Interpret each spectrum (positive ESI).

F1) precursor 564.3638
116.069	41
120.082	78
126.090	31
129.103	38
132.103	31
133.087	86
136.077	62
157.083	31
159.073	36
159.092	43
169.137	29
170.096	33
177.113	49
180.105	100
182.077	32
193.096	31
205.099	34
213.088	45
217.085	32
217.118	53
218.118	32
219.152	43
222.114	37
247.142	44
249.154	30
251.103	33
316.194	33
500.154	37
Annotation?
The ion is C24H54NO13+. A better scan would help confirm this. RT = 238 s

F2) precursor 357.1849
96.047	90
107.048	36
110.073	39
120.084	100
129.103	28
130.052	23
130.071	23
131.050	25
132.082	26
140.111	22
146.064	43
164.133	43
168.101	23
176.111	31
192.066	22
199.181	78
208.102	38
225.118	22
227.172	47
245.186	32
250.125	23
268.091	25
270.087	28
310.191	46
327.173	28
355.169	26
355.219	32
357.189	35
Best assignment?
Ion formula probably C20H25N2O4+. A better scan would help confirm this. Much of the strong signal is not assigned to this ion. RT = 238 s

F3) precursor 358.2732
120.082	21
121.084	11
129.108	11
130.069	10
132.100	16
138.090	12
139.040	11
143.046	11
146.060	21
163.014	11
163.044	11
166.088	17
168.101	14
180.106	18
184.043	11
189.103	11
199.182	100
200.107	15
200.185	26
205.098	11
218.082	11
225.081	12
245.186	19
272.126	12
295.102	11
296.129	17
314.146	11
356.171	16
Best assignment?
The ion is C18H36N3O4+. A better scan would help confirm this. RT = 240 s

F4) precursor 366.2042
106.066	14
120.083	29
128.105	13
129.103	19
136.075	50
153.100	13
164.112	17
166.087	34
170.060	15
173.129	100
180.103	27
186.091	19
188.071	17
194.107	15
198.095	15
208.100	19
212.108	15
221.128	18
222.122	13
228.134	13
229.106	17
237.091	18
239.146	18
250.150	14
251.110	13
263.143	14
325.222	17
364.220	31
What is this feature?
Likely formula C18H27N3O5 ([M+H]+, ion C18H28N3O5+). Class: Polypeptides. A better scan would help confirm this. RT = 240 s.
Peak assignments: m/z 106.066 C7H8N+ | m/z 120.083 C8H10N+ | m/z 129.103 C6H13N2O+ | m/z 136.075 C8H10NO+ | m/z 166.087 C9H12NO2+ | m/z 170.060 C11H8NO+ | m/z 173.129 C8H17N2O2+ | m/z 180.103 C10H14NO2+ | m/z 186.091 C12H12NO+ | m/z 188.071 C11H10NO2+ | m/z 221.128 C12H17N2O2+ | m/z 228.134 C10H18N3O3+ | m/z 237.091 C16H13O2+ | m/z 251.110 C17H15O2+
Candidates for C18H27N3O5 [M+H]+, with the chance of each: Ser-Phe-Leu, CC(C)CC(NC(=O)C(Cc1ccccc1)NC(=O)C(N)CO)C(=O)O (0.20) | Ser-Phe-Ile, CCC(C)C(NC(=O)C(Cc1ccccc1)NC(=O)C(N)CO)C(=O)O (0.14) | something else (0.66)

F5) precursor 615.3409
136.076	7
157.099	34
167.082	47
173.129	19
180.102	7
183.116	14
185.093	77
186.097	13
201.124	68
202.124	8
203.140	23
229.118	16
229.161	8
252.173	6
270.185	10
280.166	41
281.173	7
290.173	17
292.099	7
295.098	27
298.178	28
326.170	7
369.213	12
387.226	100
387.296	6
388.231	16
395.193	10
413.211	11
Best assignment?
Likely formula C27H46N6O10 ([M+H]+, ion C27H47N6O10+). RT = 241 s.
Peak assignments: m/z 136.076 C8H10NO+ | m/z 157.099 C7H13N2O2+ | m/z 167.082 C8H11N2O2+ | m/z 173.129 C8H17N2O2+ | m/z 180.102 C10H14NO2+ | m/z 183.116 C14H15+ | m/z 185.093 C8H13N2O3+ | m/z 201.124 C9H17N2O3+ | m/z 202.124 C13H16NO+ | m/z 203.140 C9H19N2O3+ | m/z 229.161 C16H21O+ | m/z 270.185 C18H24NO+ | m/z 280.166 C14H22N3O3+ | m/z 290.173 C12H24N3O5+ | m/z 298.178 C14H24N3O4+ | m/z 387.296 C19H39N4O4+ | m/z 413.211 C16H33N2O10+

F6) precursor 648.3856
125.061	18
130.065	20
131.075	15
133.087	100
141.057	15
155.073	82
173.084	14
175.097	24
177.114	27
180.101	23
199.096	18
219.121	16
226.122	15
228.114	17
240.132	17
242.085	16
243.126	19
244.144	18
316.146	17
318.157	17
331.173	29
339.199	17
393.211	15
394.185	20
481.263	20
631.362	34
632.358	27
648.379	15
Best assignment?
Ion formula probably C28H58NO15+. A better scan would help confirm this. RT = 243 s.
Peak assignments: m/z 125.061 C7H9O2+ | m/z 133.087 C6H13O3+ | m/z 175.097 C8H15O4+ | m/z 177.114 C8H17O4+ | m/z 199.096 C10H15O4+ | m/z 219.121 C10H19O5+ | m/z 226.122 C15H16NO+ | m/z 318.157 C14H24NO7+ | m/z 648.379 precursor

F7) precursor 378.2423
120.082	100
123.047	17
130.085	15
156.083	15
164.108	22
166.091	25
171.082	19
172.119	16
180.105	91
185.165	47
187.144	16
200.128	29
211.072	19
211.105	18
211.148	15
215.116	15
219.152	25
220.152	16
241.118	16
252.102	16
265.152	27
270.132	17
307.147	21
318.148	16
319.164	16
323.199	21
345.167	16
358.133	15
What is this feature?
The ion is C20H32N3O4+. A better scan would help confirm this. RT = 243 s

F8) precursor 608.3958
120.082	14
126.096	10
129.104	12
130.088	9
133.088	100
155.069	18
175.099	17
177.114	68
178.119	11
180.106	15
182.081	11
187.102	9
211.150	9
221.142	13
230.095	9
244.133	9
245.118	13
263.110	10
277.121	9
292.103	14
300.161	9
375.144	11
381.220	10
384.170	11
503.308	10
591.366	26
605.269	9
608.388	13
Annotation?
Precursor loses NH3 to 591.366. Small ions: 130.088 C6H12NO2+. RT = 244 s

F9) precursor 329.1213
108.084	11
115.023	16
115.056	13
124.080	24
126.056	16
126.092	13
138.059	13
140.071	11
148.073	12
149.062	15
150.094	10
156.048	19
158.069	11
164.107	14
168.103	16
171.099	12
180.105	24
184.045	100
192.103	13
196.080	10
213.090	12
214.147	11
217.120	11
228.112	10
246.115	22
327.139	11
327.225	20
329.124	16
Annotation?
Ion formula probably C14H21N2O5S+. A better scan would help confirm this. RT = 246 s.
Peak assignments: m/z 115.023 C5H7OS+ | m/z 115.056 C9H7+ | m/z 126.056 C6H8NO2+ | m/z 126.092 C7H12NO+ | m/z 138.059 C4H12NO2S+ | m/z 140.071 C7H10NO2+ | m/z 149.062 C9H9O2+ | m/z 156.048 C7H10NOS+ | m/z 164.107 C10H14NO+ | m/z 168.103 C9H14NO2+ | m/z 192.103 C11H14NO2+ | m/z 196.080 C10H14NOS+ | m/z 213.090 C6H17N2O4S+ | m/z 217.120 C9H17N2O4+

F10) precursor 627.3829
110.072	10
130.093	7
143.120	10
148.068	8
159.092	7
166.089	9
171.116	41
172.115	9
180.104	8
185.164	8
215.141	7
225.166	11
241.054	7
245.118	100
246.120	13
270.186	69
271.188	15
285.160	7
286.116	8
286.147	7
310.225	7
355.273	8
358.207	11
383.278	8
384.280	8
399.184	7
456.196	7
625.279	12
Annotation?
Small ions: 143.120 C7H15N2O+. RT = 247 s

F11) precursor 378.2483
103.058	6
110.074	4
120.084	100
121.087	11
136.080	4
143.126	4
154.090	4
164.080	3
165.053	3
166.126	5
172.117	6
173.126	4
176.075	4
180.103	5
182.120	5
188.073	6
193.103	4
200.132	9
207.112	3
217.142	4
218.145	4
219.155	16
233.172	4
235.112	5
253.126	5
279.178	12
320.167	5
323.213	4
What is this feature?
Ion formula probably C22H36NO2S+. A better scan would help confirm this. RT = 249 s.
Peak assignments: m/z 103.058 C5H11S+ | m/z 120.084 C5H14NS+ | m/z 136.080 C5H14NOS+ | m/z 172.117 C9H18NS+ | m/z 176.075 C7H14NO2S+ | m/z 180.103 C10H14NO2+ | m/z 188.073 C8H14NO2S+ | m/z 253.126 C14H21O2S+ | m/z 279.178 C17H27OS+ | m/z 320.167 C18H26NO2S+
Candidates for C22H35NO2S [M+H]+, with the chance of each: 3-phenyl-2-(tridecanethioylamino)propanoic acid, CCCCCCCCCCCCC(=S)NC(Cc1ccccc1)C(=O)O (0.24) | something else (0.76)

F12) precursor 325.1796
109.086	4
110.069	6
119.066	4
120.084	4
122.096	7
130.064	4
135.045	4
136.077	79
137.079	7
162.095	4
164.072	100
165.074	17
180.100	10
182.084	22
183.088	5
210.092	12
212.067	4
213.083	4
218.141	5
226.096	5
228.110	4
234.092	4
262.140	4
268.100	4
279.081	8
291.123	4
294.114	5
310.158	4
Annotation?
Ion formula probably C16H25N2O5+. This spectrum alone may not be enough to confirm it. RT = 257 s.
Peak assignments: m/z 122.096 C8H12N+ | m/z 130.064 C9H8N+ | m/z 135.045 C8H7O2+ | m/z 136.077 C8H10NO+ | m/z 164.072 C9H10NO2+ | m/z 210.092 C14H12NO+ | m/z 218.141 C10H20NO4+

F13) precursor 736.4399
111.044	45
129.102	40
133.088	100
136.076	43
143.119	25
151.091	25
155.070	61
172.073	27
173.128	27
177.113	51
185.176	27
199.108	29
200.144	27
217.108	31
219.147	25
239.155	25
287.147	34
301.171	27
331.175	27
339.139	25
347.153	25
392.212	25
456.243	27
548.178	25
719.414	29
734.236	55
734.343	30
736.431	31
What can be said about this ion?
Ion formula probably C32H66NO17+. A better scan would help confirm this. RT = 258 s.
Peak assignments: m/z 111.044 C6H7O2+ | m/z 155.070 C8H11O3+ | m/z 177.113 C8H17O4+ | m/z 200.144 C14H18N+ | m/z 217.108 C10H17O5+ | m/z 287.147 C21H19O+ | m/z 331.175 C16H27O7+ | m/z 339.139 C24H19O2+ | m/z 456.243 C19H38NO11+ | m/z 719.414 C32H63O17+ | m/z 736.431 precursor

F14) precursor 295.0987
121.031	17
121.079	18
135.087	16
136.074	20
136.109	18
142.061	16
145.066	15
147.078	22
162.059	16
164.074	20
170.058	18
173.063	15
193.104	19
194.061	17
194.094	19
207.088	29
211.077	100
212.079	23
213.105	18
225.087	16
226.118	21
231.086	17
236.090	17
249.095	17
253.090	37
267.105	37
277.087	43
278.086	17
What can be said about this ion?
Ion formula probably C18H15O4+. A better scan would help confirm this. Much of the strong signal is not assigned to this ion. RT = 262 s

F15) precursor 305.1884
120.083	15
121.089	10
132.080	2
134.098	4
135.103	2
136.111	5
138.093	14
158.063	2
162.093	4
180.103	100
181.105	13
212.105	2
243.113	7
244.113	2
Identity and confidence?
Ion formula probably C17H25N2O3+. A better scan would help confirm this. RT = 263 s.
Peak assignments: m/z 120.083 C8H10N+ | m/z 136.111 C9H14N+ | m/z 138.093 C8H12NO+ | m/z 180.103 C10H14NO2+ | m/z 243.113 C14H15N2O2+

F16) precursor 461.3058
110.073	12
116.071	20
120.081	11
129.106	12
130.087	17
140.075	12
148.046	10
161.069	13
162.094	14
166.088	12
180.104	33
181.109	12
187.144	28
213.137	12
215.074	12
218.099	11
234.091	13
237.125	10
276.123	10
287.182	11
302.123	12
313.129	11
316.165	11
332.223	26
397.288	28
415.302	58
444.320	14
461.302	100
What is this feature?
Precursor loses CH2O2 to 415.302, CH2O2 + H2O to 397.288. Small ions: 120.081 C8H10N+, 116.071 C5H10NO2+. Often a marker: 120.081 (phenylalanine immonium); isomers are possible. RT = 266 s

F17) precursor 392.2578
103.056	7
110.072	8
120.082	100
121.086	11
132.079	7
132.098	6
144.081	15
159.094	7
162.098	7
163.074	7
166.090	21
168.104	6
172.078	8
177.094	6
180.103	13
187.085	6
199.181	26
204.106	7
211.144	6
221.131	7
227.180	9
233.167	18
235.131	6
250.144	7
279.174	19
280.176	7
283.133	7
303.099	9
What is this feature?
Likely formula C21H33N3O4 ([M+H]+, ion C21H34N3O4+). RT = 268 s.
Peak assignments: m/z 110.072 C5H8N3+ | m/z 120.082 C8H10N+ | m/z 144.081 C10H10N+ | m/z 180.103 C10H14NO2+ | m/z 199.181 C11H23N2O+ | m/z 211.144 C11H19N2O2+ | m/z 221.131 C12H17N2O2+ | m/z 227.180 C17H23+ | m/z 233.167 C14H21N2O+ | m/z 250.144 C14H20NO3+ | m/z 279.174 C20H23O+
Candidates for C21H33N3O4 [M+H]+, with the chance of each: Phe-Leu-Leu, CC(C)CC(NC(=O)C(CC(C)C)NC(=O)C(N)Cc1ccccc1)C(=O)O (0.15) | Leu-Leu-Phe, CC(C)CC(N)C(=O)NC(CC(C)C)C(=O)NC(Cc1ccccc1)C(=O)O (0.08) | Leu-Phe-Leu, CC(C)CC(N)C(=O)NC(Cc1ccccc1)C(=O)NC(CC(C)C)C(=O)O (0.06) | Phe-Leu-Ile, CCC(C)C(NC(=O)C(CC(C)C)NC(=O)C(N)Cc1ccccc1)C(=O)O (0.04) | Phe-Ile-Ile, CCC(C)C(NC(=O)C(NC(=O)C(N)Cc1ccccc1)C(C)CC)C(=O)O (0.04) | something else (0.63)

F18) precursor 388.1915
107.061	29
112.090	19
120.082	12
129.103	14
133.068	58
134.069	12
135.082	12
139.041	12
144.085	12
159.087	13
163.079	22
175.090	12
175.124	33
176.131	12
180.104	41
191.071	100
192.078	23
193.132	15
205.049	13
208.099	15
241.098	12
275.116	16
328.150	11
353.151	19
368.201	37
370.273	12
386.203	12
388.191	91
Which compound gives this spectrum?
Likely formula C20H25N3O5 ([M+H]+, ion C20H26N3O5+). A better scan would help confirm this. RT = 271 s.
Peak assignments: m/z 107.061 C6H7N2+ | m/z 120.082 C8H10N+ | m/z 129.103 C6H13N2O+ | m/z 135.082 C9H11O+ | m/z 175.124 C11H15N2+ | m/z 180.104 C10H14NO2+ | m/z 191.071 C11H11O3+ | m/z 192.078 C9H10N3O2+ | m/z 193.132 C11H17N2O+ | m/z 208.099 C11H14NO3+ | m/z 241.098 C14H13N2O2+ | m/z 353.151 C20H21N2O4+ | m/z 388.191 precursor

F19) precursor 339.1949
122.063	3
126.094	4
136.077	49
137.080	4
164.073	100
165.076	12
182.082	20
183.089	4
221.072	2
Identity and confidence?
Ion formula probably C17H27N2O5+. This ion alone may not settle the call. RT = 273 s.
Peak assignments: m/z 136.077 C8H10NO+ | m/z 164.073 C9H10NO2+ | m/z 182.082 C9H12NO3+

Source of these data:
The study covers: Homo sapiens, Rattus norvegicus
Mass spectrometer: maXis
Preparation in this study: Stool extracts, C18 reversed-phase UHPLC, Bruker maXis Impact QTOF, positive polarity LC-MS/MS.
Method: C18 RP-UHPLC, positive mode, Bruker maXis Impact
Material: stool
Dataset: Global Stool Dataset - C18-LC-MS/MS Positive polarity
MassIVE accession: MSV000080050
